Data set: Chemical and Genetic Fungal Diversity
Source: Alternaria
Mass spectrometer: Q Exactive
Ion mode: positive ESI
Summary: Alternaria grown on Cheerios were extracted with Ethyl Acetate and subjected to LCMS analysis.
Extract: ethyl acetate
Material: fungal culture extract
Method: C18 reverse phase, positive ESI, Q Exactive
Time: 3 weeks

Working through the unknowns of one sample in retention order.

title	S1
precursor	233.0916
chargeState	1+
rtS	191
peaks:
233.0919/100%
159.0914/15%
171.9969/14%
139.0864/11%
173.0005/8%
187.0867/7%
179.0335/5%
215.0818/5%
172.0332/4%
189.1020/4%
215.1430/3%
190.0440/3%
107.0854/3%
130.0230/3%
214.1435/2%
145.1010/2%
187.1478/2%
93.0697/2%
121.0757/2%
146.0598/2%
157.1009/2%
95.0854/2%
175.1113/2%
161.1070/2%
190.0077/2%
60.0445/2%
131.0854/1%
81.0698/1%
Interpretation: Likely formula C12H12N2O3 ([M+H]+, ion C12H13N2O3+).

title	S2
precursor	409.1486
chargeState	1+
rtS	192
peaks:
121.0282/100% C7H5O2+
197.0803/25% C10H13O4+
165.0881/13%
151.0735/11%
195.0986/9%
179.0696/8% C10H11O3+
177.0545/8% C10H9O3+
195.0647/7% C10H11O4+
95.0490/6% C6H7O+
137.0596/5% C8H9O2+
81.0335/5% C5H5O+
178.0491/5%
122.0317/5%
215.0913/5% C10H15O5+
216.1229/4%
72.0808/4%
99.0440/4% C5H7O2+
181.0855/4% C10H13O3+
409.1479/4% C20H25O9+ (precursor)
155.0699/4% C8H11O3+
161.0593/4% C10H9O2+
151.0387/4%
153.0881/3%
65.0386/3%
121.0644/3%
69.0334/3%
Interpretation: Likely formula C20H24O9 ([M+H]+, ion C20H25O9+). (p = 0.84)

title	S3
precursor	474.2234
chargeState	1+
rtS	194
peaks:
149.0708/100% C8H9N2O+
356.1311/60%
329.1203/57% C13H19N3O7+•
121.0282/43% C7H5O2+
241.0970/30% C14H13N2O2+
213.0732/27% C8H11N3O4+•
315.1341/26% C17H19N2O4+
168.0628/24%
173.0708/22% C10H9N2O+
297.1232/21% C17H17N2O3+
177.0543/21% C10H9O3+
456.2143/20%
374.1406/19%
153.0540/19% C8H9O3+
86.0963/15% C5H12N+
343.1286/14% C18H19N2O5+
223.0950/12% C10H13N3O3+•
352.1650/12% C20H22N3O3+
281.1275/12% C17H17N2O2+
129.0546/12% C6H9O3+
111.0438/12% C6H7O2+
269.0939/11%
99.0440/11% C5H7O2+
81.0334/10% C5H5O+
100.0756/10% C5H10NO+
325.1171/10% C18H17N2O4+
243.1124/9% C14H15N2O2+
139.0394/9% C7H7O3+
Interpretation: Ion formula probably C24H32N3O7+. (p = 0.74)

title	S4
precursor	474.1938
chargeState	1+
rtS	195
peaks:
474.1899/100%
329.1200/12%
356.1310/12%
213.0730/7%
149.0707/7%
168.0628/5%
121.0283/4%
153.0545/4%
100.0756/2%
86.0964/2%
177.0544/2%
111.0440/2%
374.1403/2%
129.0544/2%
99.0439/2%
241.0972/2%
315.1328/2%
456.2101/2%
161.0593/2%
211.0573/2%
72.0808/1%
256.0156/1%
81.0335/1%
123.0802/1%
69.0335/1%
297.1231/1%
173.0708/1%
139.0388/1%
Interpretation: By mass alone: 153.0545 C8H9O3+, 139.0388 C7H7O3+, 129.0544 C6H9O3+, 123.0802 C8H11O+, 111.0440 C6H7O2+, 100.0756 C5H10NO+, 99.0439 C5H7O2+, 86.0964 C5H12N+, 81.0335 C5H5O+, 72.0808 C4H10N+, 69.0335 C4H5O+. Possible markers: 86.0964 (leucine or isoleucine immonium). No confident formula. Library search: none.

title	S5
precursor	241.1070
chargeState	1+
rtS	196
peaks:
199.1153/100%
241.1060/55% C12H17O5+ (precursor)
197.0805/35% C10H13O4+ loss of C2H4O
181.0856/27% C10H13O3+ loss of C2H4O2
137.0596/27% C8H9O2+
198.1122/26%
163.0751/22% C10H11O2+ loss of C2H6O3
85.0647/17% C5H9O+
169.0857/17% C9H13O3+ loss of C3H4O2
200.1171/17%
223.1320/15%
135.0803/15% C9H11O+
121.0646/15% C8H9O+
199.0965/14% C10H15O4+ loss of C2H2O
139.0751/14% C8H11O2+
157.0493/11% C7H9O4+ loss of C5H8O
153.0908/11% C9H13O2+ loss of C3H4O3
180.1015/11%
119.0490/10% C8H7O+
95.0491/10% C6H7O+
139.0388/10% C7H7O3+
93.0696/10% C7H9+
69.0698/9% C5H9+
97.0647/9% C6H9O+
177.1270/9%
107.0854/8% C8H11+
183.0650/8% C9H11O4+ loss of C3H6O
99.0440/8% C5H7O2+
Interpretation: Likely formula C12H16O5 ([M+H]+, ion C12H17O5+). (p = 0.90)

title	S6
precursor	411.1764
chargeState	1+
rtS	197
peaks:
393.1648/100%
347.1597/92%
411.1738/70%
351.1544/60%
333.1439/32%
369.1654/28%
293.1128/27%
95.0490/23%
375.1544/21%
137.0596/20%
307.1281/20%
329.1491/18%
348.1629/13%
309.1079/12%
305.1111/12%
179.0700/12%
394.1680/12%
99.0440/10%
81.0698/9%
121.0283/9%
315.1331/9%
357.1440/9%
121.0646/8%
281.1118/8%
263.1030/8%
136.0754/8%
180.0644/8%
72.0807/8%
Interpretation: Mass differences fit 2 H2O to 375.1544, C2H2O to 369.1654, C2H4O2 to 351.1544, CH2O2 + H2O to 347.1597. By mass alone: 137.0596 C8H9O2+, 136.0754 C8H10NO+, 121.0646 C8H9O+, 99.0440 C5H7O2+, 95.0490 C6H7O+, 81.0698 C6H9+, 72.0807 C4H10N+. Tentative formulas, best first: C19H27N2O8+ 0.39; C20H31N2O3S2+ 0.21. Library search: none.

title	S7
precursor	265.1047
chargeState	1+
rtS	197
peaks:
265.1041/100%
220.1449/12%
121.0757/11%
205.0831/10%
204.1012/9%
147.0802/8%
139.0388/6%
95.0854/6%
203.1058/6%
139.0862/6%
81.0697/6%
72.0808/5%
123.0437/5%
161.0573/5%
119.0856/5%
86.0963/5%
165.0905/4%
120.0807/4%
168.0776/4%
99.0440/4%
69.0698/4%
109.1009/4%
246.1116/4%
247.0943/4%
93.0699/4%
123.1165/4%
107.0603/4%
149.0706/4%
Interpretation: Mass differences fit H2O to 247.0943, C2H4O2 to 205.0831. By mass alone: 139.0862 C7H11N2O+, 139.0388 C7H7O3+, 123.1165 C9H15+, 123.0437 C7H7O2+, 121.0757 C7H9N2+, 120.0807 C8H10N+, 119.0856 C9H11+, 109.1009 C8H13+, 107.0603 C6H7N2+, 99.0440 C5H7O2+, 95.0854 C7H11+, 93.0699 C7H9+, 86.0963 C5H12N+, 81.0697 C6H9+, 72.0808 C4H10N+, 69.0698 C5H9+. Possible markers: 120.0807 (phenylalanine immonium), 86.0963 (leucine or isoleucine immonium). No confident formula. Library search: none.

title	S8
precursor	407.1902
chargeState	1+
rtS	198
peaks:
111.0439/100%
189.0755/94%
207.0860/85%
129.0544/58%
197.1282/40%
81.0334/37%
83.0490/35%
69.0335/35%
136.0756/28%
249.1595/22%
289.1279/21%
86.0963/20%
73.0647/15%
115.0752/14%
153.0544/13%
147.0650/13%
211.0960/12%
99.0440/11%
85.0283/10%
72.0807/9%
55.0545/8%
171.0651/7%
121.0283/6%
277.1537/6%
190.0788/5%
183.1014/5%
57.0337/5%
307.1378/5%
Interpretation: By mass alone: 171.0651 C8H11O4+, 153.0544 C8H9O3+, 147.0650 C6H11O4+, 136.0756 C8H10NO+, 129.0544 C6H9O3+, 115.0752 C6H11O2+, 111.0439 C6H7O2+, 99.0440 C5H7O2+, 86.0963 C5H12N+, 85.0283 C4H5O2+, 83.0490 C5H7O+, 81.0334 C5H5O+, 73.0647 C4H9O+, 72.0807 C4H10N+, 69.0335 C4H5O+, 55.0545 C4H7+. Possible markers: 136.0756 (tyrosine immonium), 86.0963 (leucine or isoleucine immonium). No confident formula. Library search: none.

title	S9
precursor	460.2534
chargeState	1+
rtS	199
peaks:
102.0912/100% C5H12NO+
460.2532/38% C22H38NO9+ (precursor)
123.1166/15% C9H15+
62.0602/6% C2H8NO+
81.0698/5% C6H9+
159.0650/4% C7H11O4+
128.1068/4% C7H14NO+
84.0807/4%
184.1693/3%
103.0944/3%
145.0493/3%
Interpretation: Ion formula probably C22H38NO9+. This scan alone may not settle the call. (p = 0.72).
Chance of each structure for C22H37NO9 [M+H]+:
COC(=O)CCC(=O)OCCOC(=O)CCC(=O)OCCN1C(C)(C)CC(O)CC1(C)C (in silico) 0.11
none of these 0.89

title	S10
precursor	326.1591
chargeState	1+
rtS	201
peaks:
183.0649/100% C9H11O4+
179.0814/58%
281.1016/52% C14H17O6+ loss of C2H7N
280.1286/50%
197.0923/32%
308.1213/28%
151.0857/21%
152.1066/15% C9H14NO+
81.0333/14% C5H5O+
86.0963/13% C5H12N+
97.0282/12% C5H5O2+
123.1164/9% C9H15+
252.1340/8%
169.0967/7%
135.0806/7% C9H11O+
180.1008/7% C10H14NO2+
123.0909/7%
81.0698/7% C6H9+
184.0697/7%
95.0488/7% C6H7O+
99.0439/7% C5H7O2+
164.1062/6% C10H14NO+
62.0601/6% C2H8NO+
166.1223/6% C10H16NO+
192.0354/6%
84.0805/6% C5H10N+
83.0490/6% C5H7O+
308.1505/5%
Interpretation: Ion formula probably C16H24NO6+. (p = 0.71)

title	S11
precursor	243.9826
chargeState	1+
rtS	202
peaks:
243.9826/100% C9H7ClNO3S+ (precursor)
225.9721/56% C9H5ClNO2S+ loss of H2O
197.9772/32% C8H5ClNOS+ loss of CH2O2
81.0334/12% C5H5O+
99.0803/11%
81.0698/10%
85.0283/9% C4H5O2+
121.0282/8% C7H5O2+
144.1016/6%
137.0595/6%
226.0873/6%
171.0650/5%
95.0854/5%
111.0439/5% C6H7O2+
165.0908/5%
139.0387/4% C7H7O3+
57.0337/4% C3H5O+
183.1007/4%
88.0391/4%
125.0960/4%
123.0440/4% C7H7O2+
113.0594/3%
189.1116/3%
86.0964/3%
147.0804/3%
197.1295/3%
99.0439/3%
179.0704/3%
Interpretation: Likely formula C9H6ClNO3S ([M+H]+, ion C9H7ClNO3S+). (p = 0.89).
Chance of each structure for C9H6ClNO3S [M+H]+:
benazolin, O=C(O)Cn1c(=O)sc2cccc(Cl)c21 0.19
none of these 0.81

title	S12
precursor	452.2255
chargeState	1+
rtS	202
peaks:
298.2007/100% C16H28NO4+
84.0807/50% C5H10N+
452.2247/33% C21H35NNaO8+ (precursor)
166.1587/29% C11H20N+
123.1166/16% C9H15+
299.2039/11%
100.0756/9% C5H10NO+
111.0439/5% C6H7O2+
110.0962/4%
128.0704/3%
Interpretation: [M+Na]+ of C21H35NO8; best candidate, uncertain: COC(=O)CCC(=O)OCCN1C(C)(C)CC(OC(=O)CCC(=O)OC)CC1(C)C. (p = 0.52).
Chance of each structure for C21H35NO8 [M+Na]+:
COC(=O)CCC(=O)OCCN1C(C)(C)CC(OC(=O)CCC(=O)OC)CC1(C)C 0.52
none of these 0.48

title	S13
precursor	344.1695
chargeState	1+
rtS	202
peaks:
102.0912/100% C5H12NO+
123.1167/21% C9H15+
287.9723/14%
298.9882/12%
269.9619/9%
316.1758/7% C15H26NO6+ loss of CO
81.0698/7% C6H9+
86.0963/7% C5H12N+
344.1700/7% C16H26NO7+ (precursor)
210.1122/5% C11H16NO3+
62.0602/5% C2H8NO+
284.1487/5% C14H22NO5+ loss of C2H4O2
298.1645/5% C15H24NO5+ loss of CH2O2
128.1069/4% C7H14NO+
84.0807/4% C5H10N+
101.0232/4% C4H5O3+
302.1598/4% C14H24NO6+ loss of C2H2O
202.1068/4%
148.1200/4%
147.1165/3%
244.1543/3%
303.0849/3%
Interpretation: Likely formula C16H25NO7 ([M+H]+, ion C16H26NO7+). (p = 0.84)

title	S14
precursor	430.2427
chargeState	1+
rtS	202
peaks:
216.1227/100% C10H18NO4+
430.2425/40% C21H36NO8+ (precursor)
123.1166/25% C9H15+
159.0649/20% C7H11O4+ (piece *CCOC(=O)CCC(=O)OC)
115.0388/10% C5H7O3+ (piece *C(=O)CCC(=O)OC)
217.1260/7%
81.0698/7% C6H9+
102.0912/6% C5H12NO+
84.0806/5% C5H10N+ tetrahydropyridinium (piperidine type)
176.0914/5% C7H14NO4+
242.1383/4%
99.0438/3%
Interpretation: [M+H]+ of C21H35NO8, probably COC(=O)CCC(=O)OCCN1C(C)(C)CC(OC(=O)CCC(=O)OC)CC1(C)C. Likely class: Carboxylic acids and derivatives. (p = 0.78).
Chance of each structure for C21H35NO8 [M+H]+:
COC(=O)CCC(=O)OCCN1C(C)(C)CC(OC(=O)CCC(=O)OC)CC1(C)C 0.78
none of these 0.22

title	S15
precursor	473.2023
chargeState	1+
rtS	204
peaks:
427.1967/100% C22H27N4O5+ loss of CH2O2
120.0807/46% C8H10N+
299.1384/45% C17H19N2O3+
231.1125/42% C13H15N2O2+
356.1310/27% C14H20N4O7+•
329.1199/22%
455.1914/21% C23H27N4O6+ loss of H2O
215.1024/19% C9H15N2O4+
84.0443/18% C4H6NO+
428.2002/13%
172.0755/12% C11H10NO+
100.0755/12% C5H10NO+
197.0918/12% C9H13N2O3+
70.0288/11% C3H4NO+
180.0654/9% C9H10NO3+
186.0908/8% C12H12NO+
323.0723/7%
155.0812/7% C7H11N2O2+
121.0283/7% C7H5O2+
390.1754/7%
359.0913/6%
136.0756/6% C8H10NO+
168.0631/6%
263.1030/5% C13H15N2O4+
372.1545/5% C19H22N3O5+
300.1417/5%
99.0441/5% C5H7O2+
123.0801/4% C8H11O+
Interpretation: Likely formula C23H28N4O7 ([M+H]+, ion C23H29N4O7+). (p = 0.74)
